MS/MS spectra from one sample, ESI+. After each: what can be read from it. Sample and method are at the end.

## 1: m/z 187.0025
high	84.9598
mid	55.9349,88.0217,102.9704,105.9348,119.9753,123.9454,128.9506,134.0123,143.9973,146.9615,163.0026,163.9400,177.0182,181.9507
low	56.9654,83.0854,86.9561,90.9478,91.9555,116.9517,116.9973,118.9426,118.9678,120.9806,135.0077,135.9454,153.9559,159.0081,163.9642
Likely inorganic or metal-containing ion. Confidence 0.80. RT 197 s.

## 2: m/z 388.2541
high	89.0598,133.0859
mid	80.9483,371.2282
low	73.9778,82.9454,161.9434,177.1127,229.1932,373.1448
Likely Octaethylene glycol, OCCOCCOCCOCCOCCOCCOCCOCCO (C16H34O9, [M+NH4]+). Confidence 0.77. RT 189 s.
Candidates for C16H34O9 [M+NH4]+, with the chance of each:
  Octaethylene glycol, OCCOCCOCCOCCOCCOCCOCCOCCO, p=77%
  something else, p=23%
Peak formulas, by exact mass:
  m/z 89.0598 C4H9O2+ (*CCOCCO)
  m/z 133.0859 C6H13O3+ (*CCOCCOCCO)
  m/z 177.1127 C8H17O4+ (*CCOCCOCCOCCO)
  m/z 371.2282 C16H35O9+

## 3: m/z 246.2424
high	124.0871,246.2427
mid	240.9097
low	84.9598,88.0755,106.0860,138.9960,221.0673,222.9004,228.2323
Ion formula probably C14H32NO2+. RT 189 s.

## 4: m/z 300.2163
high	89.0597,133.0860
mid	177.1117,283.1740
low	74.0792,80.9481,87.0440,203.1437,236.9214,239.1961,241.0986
C16H30NO4+; most likely C16H26O4 as [M+NH4]+. No structure assigned. This scan alone may not settle the call. Confidence 0.72. RT 202 s.
Peak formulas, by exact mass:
  m/z 87.0440 C4H7O2+
  m/z 203.1437 C14H19O+

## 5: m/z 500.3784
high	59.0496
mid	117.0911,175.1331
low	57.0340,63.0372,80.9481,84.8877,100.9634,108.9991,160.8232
Likely PPG (8), CC(O)COC(C)COC(C)COC(C)COC(C)COC(C)COC(C)COC(C)CO (C24H50O9, [M+NH4]+). Confidence 0.72. RT 193 s.
Candidates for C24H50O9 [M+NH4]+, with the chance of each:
  PPG (8), CC(O)COC(C)COC(C)COC(C)COC(C)COC(C)COC(C)COC(C)CO, p=72%
  CC(O)COC(C)COC(C)COC(C)COCC(C)OCC(C)OCC(C)OCC(C)O, p=6%
  something else, p=22%
Peak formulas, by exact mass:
  m/z 59.0496 C3H7O+
  m/z 117.0911 C6H13O2+
  m/z 175.1331 C9H19O3+

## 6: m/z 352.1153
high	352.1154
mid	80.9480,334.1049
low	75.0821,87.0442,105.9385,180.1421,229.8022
Mass differences fit H2O to 334.1049. Small ions: 87.0442 C4H7O2+. RT 185 s.

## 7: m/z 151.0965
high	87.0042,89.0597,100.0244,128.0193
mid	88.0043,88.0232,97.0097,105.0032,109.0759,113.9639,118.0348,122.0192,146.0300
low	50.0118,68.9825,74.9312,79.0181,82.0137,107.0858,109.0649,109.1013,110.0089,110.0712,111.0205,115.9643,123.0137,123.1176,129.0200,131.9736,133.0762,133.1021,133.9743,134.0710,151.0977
Ion formula C6H15O4+; adduct and structure open. Some main peaks are unassigned, so the spectrum may be mixed. RT 197 s.

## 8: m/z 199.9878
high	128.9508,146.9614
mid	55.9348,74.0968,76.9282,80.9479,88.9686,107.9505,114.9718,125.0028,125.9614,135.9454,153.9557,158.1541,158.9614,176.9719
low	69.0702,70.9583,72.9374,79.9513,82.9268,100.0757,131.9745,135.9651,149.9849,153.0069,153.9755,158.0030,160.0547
Likely inorganic or metal-containing ion. Confidence 0.80. RT 198 s.

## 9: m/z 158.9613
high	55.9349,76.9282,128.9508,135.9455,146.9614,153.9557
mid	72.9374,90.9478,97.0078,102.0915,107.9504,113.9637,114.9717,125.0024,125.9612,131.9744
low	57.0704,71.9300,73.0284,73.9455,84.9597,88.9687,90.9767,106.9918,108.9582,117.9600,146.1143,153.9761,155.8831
Likely inorganic or metal-containing ion. Confidence 0.80. RT 200 s.

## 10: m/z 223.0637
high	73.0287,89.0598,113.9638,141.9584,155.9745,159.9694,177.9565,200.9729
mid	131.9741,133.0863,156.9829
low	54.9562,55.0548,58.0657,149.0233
Probably not a sample metabolite as such: iron adduct ion, FeC8H15N4+. Confidence 0.66. RT 200 s.

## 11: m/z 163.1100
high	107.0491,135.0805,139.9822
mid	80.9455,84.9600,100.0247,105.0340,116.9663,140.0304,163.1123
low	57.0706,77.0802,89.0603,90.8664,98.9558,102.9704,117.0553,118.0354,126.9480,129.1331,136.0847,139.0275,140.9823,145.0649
C11H15O+; most likely C11H14O as [M+H]+. No structure assigned. RT 189 s.

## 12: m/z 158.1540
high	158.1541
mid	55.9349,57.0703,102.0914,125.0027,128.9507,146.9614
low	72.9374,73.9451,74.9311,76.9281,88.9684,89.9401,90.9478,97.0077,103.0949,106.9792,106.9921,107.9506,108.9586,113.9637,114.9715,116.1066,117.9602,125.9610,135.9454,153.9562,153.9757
C9H20NO+; most likely C9H19NO as [M+H]+. No structure assigned. RT 196 s.

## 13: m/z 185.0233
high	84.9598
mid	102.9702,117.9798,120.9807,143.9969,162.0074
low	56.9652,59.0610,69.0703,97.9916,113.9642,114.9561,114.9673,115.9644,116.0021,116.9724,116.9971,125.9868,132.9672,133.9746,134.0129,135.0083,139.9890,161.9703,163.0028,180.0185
Probably not a sample metabolite as such: calcium adduct ion, CaC5H9N2O3+. Confidence 0.93. RT 199 s.

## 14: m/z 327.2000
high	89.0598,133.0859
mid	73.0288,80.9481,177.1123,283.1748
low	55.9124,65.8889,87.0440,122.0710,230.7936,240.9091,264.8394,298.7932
Likely heptaethylene glycol, OCCOCCOCCOCCOCCOCCOCCO (C14H30O8, [M+H]+). Confidence 0.73. RT 201 s.
Candidates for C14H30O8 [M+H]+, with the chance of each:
  heptaethylene glycol, OCCOCCOCCOCCOCCOCCOCCO, p=73%
  something else, p=27%
Peak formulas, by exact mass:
  m/z 73.0288 C3H5O2+
  m/z 87.0440 C4H7O2+
  m/z 89.0598 C4H9O2+ (*CCOCCO)
  m/z 133.0859 C6H13O3+ (*CCOCCOCCO)
  m/z 177.1123 C8H17O4+ (*CCOCCOCCOCCO)
  m/z 283.1748 C12H27O7+

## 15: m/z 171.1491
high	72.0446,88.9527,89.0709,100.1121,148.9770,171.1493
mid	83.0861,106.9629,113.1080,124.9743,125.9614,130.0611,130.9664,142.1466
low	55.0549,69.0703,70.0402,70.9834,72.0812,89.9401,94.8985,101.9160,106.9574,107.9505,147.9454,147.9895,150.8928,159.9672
C9H19N2O+; most likely C9H18N2O as [M+H]+. No structure assigned. RT 196 s.

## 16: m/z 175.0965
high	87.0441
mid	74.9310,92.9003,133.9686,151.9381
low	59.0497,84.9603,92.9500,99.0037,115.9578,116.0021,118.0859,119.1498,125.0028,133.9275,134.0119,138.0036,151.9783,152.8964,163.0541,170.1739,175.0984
Ion formula C8H15O4+; adduct and structure open. This scan alone may not settle the call. Confidence 0.92. RT 192 s.
Candidates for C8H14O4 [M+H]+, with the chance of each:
  Fructone, CCOC(=O)CC1(C)OCCO1, p=28%
  propyl 1,4-dioxane-2-carboxylate, CCCOC(=O)C1COCCO1, p=11%
  propan-2-yl 1,4-dioxane-2-carboxylate, CC(C)OC(=O)C1COCCO1, p=3%
  something else, p=58%
Peak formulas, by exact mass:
  m/z 59.0497 C3H7O+
  m/z 87.0441 C4H7O2+
  m/z 175.0984 C8H15O4+ precursor

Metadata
Mass spectrometer: Q Exactive
Preparation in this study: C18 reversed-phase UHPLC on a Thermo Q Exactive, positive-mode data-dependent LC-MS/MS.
Run type: standard
Method: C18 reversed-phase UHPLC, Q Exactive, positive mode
Material: standard mix
Dataset: EMP 500 Metabolomics
MassIVE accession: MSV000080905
